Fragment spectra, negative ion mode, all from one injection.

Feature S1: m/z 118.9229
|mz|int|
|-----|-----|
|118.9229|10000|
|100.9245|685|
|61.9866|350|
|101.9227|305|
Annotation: Reads as inorganic or metal-containing ion. This scan alone may not settle the call. Estimated probability 0.78. The spectrum may be mixed. Observed at 2226 s. Energy setting: 21.5.

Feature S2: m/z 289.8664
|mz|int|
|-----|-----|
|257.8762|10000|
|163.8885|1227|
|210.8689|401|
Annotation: Reads as inorganic or metal-containing ion. This scan alone may not settle the call. Estimated probability 0.78. Observed at 2226 s. Energy setting: 21.5.

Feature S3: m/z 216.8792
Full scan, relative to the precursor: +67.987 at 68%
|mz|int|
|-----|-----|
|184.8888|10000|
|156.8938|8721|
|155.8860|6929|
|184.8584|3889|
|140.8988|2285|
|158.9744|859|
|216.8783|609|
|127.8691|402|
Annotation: Reads as inorganic or metal-containing ion. Estimated probability 0.80. Observed at 2230 s. Energy setting: 21.5.

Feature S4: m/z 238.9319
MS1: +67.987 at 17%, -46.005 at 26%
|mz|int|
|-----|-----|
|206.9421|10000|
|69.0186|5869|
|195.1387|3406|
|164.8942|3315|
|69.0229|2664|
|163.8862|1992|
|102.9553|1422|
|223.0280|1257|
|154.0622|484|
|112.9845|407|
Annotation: Reads as inorganic or metal-containing ion. Estimated probability 0.80. Observed at 2230 s. Energy setting: 21.5.

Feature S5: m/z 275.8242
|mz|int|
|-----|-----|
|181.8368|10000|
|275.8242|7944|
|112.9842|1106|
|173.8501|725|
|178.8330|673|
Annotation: Reads as inorganic or metal-containing ion. Estimated probability 0.65. Observed at 2229 s. Energy setting: 21.5.

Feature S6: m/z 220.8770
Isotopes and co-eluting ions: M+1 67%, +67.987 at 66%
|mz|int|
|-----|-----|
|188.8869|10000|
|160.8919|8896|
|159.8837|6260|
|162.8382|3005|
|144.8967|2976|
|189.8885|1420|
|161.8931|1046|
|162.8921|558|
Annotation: Reads as inorganic or metal-containing ion. Estimated probability 0.80. Observed at 2230 s. Energy setting: 21.5.

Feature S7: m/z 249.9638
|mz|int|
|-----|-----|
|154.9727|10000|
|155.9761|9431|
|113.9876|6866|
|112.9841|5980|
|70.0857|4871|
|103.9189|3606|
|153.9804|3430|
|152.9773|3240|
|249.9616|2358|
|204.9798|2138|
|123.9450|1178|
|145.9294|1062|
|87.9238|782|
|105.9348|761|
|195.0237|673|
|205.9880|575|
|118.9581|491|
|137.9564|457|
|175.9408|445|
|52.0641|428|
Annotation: Reads as inorganic or metal-containing ion. Estimated probability 0.80. The spectrum may be mixed. Observed at 2232 s. Energy setting: 21.5.

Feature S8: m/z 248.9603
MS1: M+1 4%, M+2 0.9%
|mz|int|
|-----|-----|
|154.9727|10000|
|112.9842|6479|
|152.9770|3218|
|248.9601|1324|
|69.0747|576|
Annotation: Reads as inorganic or metal-containing ion. Estimated probability 0.80. Observed at 2228 s. Energy setting: 21.5.

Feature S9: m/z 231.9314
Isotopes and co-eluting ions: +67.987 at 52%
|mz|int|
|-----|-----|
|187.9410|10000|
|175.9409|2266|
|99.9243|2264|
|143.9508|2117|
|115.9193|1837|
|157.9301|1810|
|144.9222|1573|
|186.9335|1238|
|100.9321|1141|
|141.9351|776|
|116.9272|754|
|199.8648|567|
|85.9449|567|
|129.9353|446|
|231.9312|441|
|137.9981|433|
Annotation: Reads as inorganic or metal-containing ion. Estimated probability 0.80. Observed at 2226 s. Energy setting: 21.5.

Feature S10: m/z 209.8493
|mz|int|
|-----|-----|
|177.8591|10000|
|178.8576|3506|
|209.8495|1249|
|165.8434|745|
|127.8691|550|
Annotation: Reads as inorganic or metal-containing ion. Estimated probability 0.80. Observed at 2232 s. Energy setting: 21.5.

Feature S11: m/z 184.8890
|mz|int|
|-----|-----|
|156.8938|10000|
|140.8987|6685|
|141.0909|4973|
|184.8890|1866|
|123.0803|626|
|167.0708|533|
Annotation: Precursor loses CO to 156.8938, CO2 to 140.8987. The spectrum may be mixed. Observed at 2228 s. Energy setting: 21.5.

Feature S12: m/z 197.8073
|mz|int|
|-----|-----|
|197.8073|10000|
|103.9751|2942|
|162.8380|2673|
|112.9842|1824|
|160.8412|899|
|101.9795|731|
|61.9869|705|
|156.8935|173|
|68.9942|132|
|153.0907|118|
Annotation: Reads as inorganic or metal-containing ion. Estimated probability 0.80. Observed at 2230 s. Energy setting: 21.5.

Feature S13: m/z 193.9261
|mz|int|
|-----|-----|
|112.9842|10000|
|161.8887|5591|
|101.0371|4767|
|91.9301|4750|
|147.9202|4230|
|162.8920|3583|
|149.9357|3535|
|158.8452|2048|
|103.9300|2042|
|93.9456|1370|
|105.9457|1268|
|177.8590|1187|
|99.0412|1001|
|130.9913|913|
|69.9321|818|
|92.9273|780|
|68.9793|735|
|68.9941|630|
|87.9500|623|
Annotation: Reads as inorganic or metal-containing ion. Estimated probability 0.80. The spectrum may be mixed. Observed at 2227 s. Energy setting: 21.5.

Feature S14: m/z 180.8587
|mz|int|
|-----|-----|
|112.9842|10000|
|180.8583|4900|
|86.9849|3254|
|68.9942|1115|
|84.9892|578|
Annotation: Reads as inorganic or metal-containing ion. Estimated probability 0.80. The spectrum may be mixed. Observed at 2229 s. Energy setting: 21.5.

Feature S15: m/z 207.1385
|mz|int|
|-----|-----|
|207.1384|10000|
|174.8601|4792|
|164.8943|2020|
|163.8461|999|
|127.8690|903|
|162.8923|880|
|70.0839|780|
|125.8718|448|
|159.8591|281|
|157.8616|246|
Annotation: Reads as inorganic or metal-containing ion. Estimated probability 0.80. The spectrum may be mixed. Observed at 2232 s. Energy setting: 21.5.

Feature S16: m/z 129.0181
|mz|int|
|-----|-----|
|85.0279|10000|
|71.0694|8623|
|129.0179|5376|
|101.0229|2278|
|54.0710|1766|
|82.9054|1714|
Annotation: Reads as inorganic or metal-containing ion. This scan alone may not settle the call. Estimated probability 0.78. The spectrum may be mixed. Observed at 2229 s. Energy setting: 21.5.

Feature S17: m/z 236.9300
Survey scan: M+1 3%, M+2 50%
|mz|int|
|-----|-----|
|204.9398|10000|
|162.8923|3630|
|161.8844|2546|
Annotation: Reads as inorganic or metal-containing ion. Estimated probability 0.80. Observed at 2230 s. Energy setting: 21.5.

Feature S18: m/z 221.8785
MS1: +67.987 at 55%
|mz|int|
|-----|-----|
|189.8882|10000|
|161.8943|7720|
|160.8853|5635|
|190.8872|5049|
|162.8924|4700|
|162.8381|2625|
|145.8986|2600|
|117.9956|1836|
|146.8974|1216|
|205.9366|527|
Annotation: Reads as inorganic or metal-containing ion. Estimated probability 0.80. Observed at 2232 s. Energy setting: 21.5.

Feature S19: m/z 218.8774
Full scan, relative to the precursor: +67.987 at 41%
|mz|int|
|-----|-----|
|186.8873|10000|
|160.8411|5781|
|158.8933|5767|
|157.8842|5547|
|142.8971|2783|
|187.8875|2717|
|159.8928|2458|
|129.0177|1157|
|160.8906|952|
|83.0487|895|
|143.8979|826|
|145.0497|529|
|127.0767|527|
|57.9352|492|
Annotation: Reads as inorganic or metal-containing ion. Estimated probability 0.80. Observed at 2231 s. Energy setting: 21.5.

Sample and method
Sample origin: Solanum lycopersicum
MS platform: Thermo Q Exactive Plus Orbitrap
Study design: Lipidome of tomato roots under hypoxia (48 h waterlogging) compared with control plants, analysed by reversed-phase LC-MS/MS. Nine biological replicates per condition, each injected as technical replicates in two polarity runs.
Method: C30 reversed phase, negative mode
Material: roots
Extract: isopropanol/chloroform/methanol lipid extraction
Strain: Moneymaker
Treatment: hypoxia (48 h waterlogging)
Dataset: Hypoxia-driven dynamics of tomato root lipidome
